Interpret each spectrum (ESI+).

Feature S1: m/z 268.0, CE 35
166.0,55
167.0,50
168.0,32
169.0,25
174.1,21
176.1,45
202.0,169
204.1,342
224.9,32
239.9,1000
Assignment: Reads as inorganic or metal-containing ion. A better scan would help confirm this. Eluted at 191 s.

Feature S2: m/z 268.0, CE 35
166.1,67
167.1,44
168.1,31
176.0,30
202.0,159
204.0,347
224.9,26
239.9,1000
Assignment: Reads as inorganic or metal-containing ion. A better scan would help confirm this. Eluted at 181 s.

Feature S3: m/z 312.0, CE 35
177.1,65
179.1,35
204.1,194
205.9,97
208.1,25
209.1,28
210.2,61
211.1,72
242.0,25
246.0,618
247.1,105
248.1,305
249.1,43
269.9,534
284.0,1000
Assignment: Reads as inorganic or metal-containing ion. A better scan would help confirm this. Eluted at 181 s.

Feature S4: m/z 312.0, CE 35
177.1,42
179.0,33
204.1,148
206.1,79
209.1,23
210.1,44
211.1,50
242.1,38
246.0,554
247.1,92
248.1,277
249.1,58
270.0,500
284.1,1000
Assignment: Reads as inorganic or metal-containing ion. A better scan would help confirm this. Eluted at 188 s.

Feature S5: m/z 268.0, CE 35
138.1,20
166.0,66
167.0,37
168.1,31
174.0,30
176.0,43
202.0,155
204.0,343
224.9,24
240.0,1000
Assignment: Reads as inorganic or metal-containing ion. Eluted at 186 s.

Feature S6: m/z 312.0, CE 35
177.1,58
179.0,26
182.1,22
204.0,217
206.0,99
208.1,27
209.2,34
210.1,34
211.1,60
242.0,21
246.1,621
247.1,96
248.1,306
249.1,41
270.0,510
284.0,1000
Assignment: Reads as inorganic or metal-containing ion. A better scan would help confirm this. Eluted at 186 s.

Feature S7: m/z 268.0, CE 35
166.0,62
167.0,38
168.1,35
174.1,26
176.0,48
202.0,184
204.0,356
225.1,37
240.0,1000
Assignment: Reads as inorganic or metal-containing ion. A better scan would help confirm this. Eluted at 188 s.

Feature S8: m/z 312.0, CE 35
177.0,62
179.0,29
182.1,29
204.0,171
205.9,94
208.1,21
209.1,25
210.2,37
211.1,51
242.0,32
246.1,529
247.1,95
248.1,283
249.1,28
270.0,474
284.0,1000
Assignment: Reads as inorganic or metal-containing ion. A better scan would help confirm this. Eluted at 185 s.

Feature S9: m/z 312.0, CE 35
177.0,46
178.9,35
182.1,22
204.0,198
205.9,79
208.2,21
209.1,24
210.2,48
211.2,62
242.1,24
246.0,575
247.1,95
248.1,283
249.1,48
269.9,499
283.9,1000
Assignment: Reads as inorganic or metal-containing ion. A better scan would help confirm this. Eluted at 189 s.

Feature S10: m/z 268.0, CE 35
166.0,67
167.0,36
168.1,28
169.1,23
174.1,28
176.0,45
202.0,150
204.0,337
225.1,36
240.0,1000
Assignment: Reads as inorganic or metal-containing ion. A better scan would help confirm this. Eluted at 190 s.

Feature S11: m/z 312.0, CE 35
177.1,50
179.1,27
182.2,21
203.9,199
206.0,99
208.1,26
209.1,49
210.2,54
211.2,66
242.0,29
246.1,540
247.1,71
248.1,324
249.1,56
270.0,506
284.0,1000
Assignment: Reads as inorganic or metal-containing ion. A better scan would help confirm this. Eluted at 191 s.

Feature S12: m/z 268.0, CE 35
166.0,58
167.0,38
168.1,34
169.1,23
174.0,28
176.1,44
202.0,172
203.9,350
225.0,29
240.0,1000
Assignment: Reads as inorganic or metal-containing ion. A better scan would help confirm this. Eluted at 185 s.

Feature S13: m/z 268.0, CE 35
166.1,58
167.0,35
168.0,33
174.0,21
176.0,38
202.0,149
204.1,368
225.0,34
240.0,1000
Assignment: Reads as inorganic or metal-containing ion. A better scan would help confirm this. Eluted at 193 s.

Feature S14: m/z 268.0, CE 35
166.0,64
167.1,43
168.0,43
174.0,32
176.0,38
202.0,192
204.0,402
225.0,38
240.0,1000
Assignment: Reads as inorganic or metal-containing ion. A better scan would help confirm this. Eluted at 183 s.

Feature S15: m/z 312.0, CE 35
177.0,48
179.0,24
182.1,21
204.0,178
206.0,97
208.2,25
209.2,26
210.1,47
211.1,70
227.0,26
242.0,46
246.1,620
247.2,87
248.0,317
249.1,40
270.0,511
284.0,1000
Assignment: Reads as inorganic or metal-containing ion. A better scan would help confirm this. Eluted at 193 s.

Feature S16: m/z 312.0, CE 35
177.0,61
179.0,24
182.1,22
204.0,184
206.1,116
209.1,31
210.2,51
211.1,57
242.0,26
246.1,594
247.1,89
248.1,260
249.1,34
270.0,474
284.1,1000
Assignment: Reads as inorganic or metal-containing ion. A better scan would help confirm this. Eluted at 183 s.

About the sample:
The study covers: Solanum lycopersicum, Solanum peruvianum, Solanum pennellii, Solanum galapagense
Acquired on: LTQ-FT (Thermo Fisher Scientific)
This injection: cultivar: Furikoma; organism: Solanum lycopersicum; tissue: fruit
Dataset: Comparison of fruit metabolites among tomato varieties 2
